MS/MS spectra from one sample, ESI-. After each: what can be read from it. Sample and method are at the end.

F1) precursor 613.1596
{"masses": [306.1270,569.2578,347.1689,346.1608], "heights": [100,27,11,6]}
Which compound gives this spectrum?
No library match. No confident formula. It comes off at 20.6 min. CE 35.

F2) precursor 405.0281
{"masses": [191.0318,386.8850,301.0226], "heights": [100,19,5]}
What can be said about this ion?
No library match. Formula candidates: C10H17N2O11S2- (71% of fragment height). The first would be C10H18N2O11S2 as [M-H]-. It comes off at 21.0 min. CE 35.

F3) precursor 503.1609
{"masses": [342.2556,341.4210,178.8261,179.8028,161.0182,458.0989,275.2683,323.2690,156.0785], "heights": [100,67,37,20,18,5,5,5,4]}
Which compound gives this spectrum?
Ion formula probably C18H31O16-. This ion alone may not settle the call. Some main peaks are unassigned, so the spectrum may be mixed. It comes off at 20.3 min. CE 35.

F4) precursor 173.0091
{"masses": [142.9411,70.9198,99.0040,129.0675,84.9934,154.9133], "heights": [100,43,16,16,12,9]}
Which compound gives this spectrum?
Ion formula probably C6H5O6-. Some main peaks are unassigned, so the spectrum may be mixed. The spectrum may be mixed. It comes off at 20.8 min. CE 35.

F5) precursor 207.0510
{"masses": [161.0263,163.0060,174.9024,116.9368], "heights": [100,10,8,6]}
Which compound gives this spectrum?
The ion is C7H11O7-. A better scan would help confirm this. Some main peaks are unassigned, so the spectrum may be mixed. It comes off at 21.4 min. CE 35.

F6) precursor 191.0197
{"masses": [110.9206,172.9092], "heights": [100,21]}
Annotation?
Ion formula probably C6H7O7-. A better scan would help confirm this. Some main peaks are unassigned, so the spectrum may be mixed. The spectrum may be mixed. It comes off at 20.8 min. CE 35.

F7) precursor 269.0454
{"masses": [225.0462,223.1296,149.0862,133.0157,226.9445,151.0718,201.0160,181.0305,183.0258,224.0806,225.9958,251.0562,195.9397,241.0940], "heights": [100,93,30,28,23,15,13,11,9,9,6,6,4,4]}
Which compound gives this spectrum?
Ion formula probably C15H9O5-. A better scan would help confirm this. Some main peaks are unassigned, so the spectrum may be mixed. It comes off at 19.8 min. CE 35.

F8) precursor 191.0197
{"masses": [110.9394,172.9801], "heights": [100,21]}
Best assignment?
Ion formula probably C6H7O7-. Some main peaks are unassigned, so the spectrum may be mixed. The spectrum may be mixed. It comes off at 20.8 min. CE 35.

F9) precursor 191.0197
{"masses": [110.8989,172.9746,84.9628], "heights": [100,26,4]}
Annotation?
Ion formula probably C6H7O7-. Some main peaks are unassigned, so the spectrum may be mixed. The spectrum may be mixed. It comes off at 21.3 min. CE 35.

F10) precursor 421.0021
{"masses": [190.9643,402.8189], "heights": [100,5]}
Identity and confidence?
Likely inorganic or metal-containing ion. Confidence 0.65. It comes off at 20.9 min. CE 35.

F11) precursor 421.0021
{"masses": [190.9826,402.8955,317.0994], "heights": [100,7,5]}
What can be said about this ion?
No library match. Formula candidates: C13H13N2O10S2- (61% of fragment height). It comes off at 20.8 min. CE 35.

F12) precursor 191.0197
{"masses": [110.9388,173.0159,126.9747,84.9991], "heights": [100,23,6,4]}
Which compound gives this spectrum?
Ion formula probably C6H7O7-. A better scan would help confirm this. Some main peaks are unassigned, so the spectrum may be mixed. The spectrum may be mixed. It comes off at 21.3 min. CE 35.

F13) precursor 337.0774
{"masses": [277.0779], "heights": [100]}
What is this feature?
Ion formula probably C12H17O11-. A better scan would help confirm this. It comes off at 20.5 min. CE 35.

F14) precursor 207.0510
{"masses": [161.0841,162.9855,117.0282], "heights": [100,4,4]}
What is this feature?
The ion is C7H11O7-. A better scan would help confirm this. Some main peaks are unassigned, so the spectrum may be mixed. It comes off at 21.2 min. CE 35.

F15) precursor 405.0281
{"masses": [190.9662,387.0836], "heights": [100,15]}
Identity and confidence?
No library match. Formula candidates: C18H13O9S- (47% of fragment height). The first would be C18H14O9S as [M-H]-. It comes off at 21.1 min. CE 35.

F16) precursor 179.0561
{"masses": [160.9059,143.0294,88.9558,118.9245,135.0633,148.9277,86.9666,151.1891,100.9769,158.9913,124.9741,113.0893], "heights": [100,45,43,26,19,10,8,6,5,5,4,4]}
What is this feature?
Ion formula probably C6H11O6-. Some main peaks are unassigned, so the spectrum may be mixed. It comes off at 21.4 min. CE 35.

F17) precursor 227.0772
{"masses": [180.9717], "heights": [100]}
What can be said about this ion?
Ion formula probably C7H15O8-. This ion alone may not settle the call. Some main peaks are unassigned, so the spectrum may be mixed. It comes off at 21.4 min. CE 35.

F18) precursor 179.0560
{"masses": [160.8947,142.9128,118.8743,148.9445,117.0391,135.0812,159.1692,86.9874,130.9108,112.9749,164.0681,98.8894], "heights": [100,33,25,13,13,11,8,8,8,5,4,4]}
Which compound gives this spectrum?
Ion formula probably C6H11O6-. Some main peaks are unassigned, so the spectrum may be mixed. It comes off at 19.6 min. CE 35.

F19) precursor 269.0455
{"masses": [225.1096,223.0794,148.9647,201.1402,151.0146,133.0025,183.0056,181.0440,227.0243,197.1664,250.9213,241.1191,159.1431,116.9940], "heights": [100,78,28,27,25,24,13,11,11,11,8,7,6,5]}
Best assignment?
Ion formula probably C15H9O5-. A better scan would help confirm this. Some main peaks are unassigned, so the spectrum may be mixed. It comes off at 19.9 min. CE 35.

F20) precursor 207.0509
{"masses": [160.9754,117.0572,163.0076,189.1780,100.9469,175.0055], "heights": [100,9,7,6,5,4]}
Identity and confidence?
Ion formula probably C7H11O7-. A better scan would help confirm this. Some main peaks are unassigned, so the spectrum may be mixed. It comes off at 19.7 min. CE 35.

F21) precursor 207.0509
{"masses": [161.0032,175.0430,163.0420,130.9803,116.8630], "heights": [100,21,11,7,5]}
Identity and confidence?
Ion formula probably C7H11O7-. This ion alone may not settle the call. Some main peaks are unassigned, so the spectrum may be mixed. It comes off at 20.1 min. CE 35.

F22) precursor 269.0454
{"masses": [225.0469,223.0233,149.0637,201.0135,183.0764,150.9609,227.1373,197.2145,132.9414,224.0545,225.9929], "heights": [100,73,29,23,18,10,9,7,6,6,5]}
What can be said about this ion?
Ion formula probably C15H9O5-. Some main peaks are unassigned, so the spectrum may be mixed. It comes off at 21.3 min. CE 35.

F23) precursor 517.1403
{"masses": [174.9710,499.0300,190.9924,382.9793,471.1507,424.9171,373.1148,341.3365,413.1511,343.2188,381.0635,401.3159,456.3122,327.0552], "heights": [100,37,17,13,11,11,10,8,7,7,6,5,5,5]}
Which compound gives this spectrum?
The ion is C18H29O17-. A better scan would help confirm this. Some main peaks are unassigned, so the spectrum may be mixed. The spectrum may be mixed. It comes off at 19.7 min. CE 35.

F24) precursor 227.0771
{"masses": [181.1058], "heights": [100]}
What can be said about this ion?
Ion formula probably C7H15O8-. This ion alone may not settle the call. Some main peaks are unassigned, so the spectrum may be mixed. The spectrum may be mixed. It comes off at 20.0 min. CE 35.

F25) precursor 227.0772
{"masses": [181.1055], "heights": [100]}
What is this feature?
Ion formula probably C7H15O8-. This ion alone may not settle the call. Some main peaks are unassigned, so the spectrum may be mixed. It comes off at 19.6 min. CE 35.

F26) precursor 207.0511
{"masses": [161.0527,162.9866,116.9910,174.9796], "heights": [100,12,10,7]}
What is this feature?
Ion formula probably C7H11O7-. A better scan would help confirm this. Some main peaks are unassigned, so the spectrum may be mixed. It comes off at 19.6 min. CE 35.

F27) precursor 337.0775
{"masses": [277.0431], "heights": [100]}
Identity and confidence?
Ion formula probably C12H17O11-. A better scan would help confirm this. Some main peaks are unassigned, so the spectrum may be mixed. It comes off at 20.6 min. CE 35.

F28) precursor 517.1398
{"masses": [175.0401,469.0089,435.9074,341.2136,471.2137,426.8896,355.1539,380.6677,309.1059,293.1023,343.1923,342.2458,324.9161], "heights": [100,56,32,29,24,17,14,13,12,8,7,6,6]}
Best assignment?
The ion is C18H29O17-. A better scan would help confirm this. Some main peaks are unassigned, so the spectrum may be mixed. The spectrum may be mixed. It comes off at 19.8 min. CE 35.

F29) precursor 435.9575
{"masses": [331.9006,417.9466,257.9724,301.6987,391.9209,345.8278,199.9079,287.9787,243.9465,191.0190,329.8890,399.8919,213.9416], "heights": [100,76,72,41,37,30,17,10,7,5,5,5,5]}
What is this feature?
Likely inorganic or metal-containing ion. Confidence 0.65. It comes off at 20.9 min. CE 35.

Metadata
Listed for the study as a whole: Petroselinum crispum, blank sample
Mass spectrometer: LTQ-FT (Thermo Fisher Scientific)
Sample: tissue: shoot; treatment: greenhouse grown; cultivar: Paramount; organism: Petroselinum crispum
Data set: LC-MS analysis of parsley
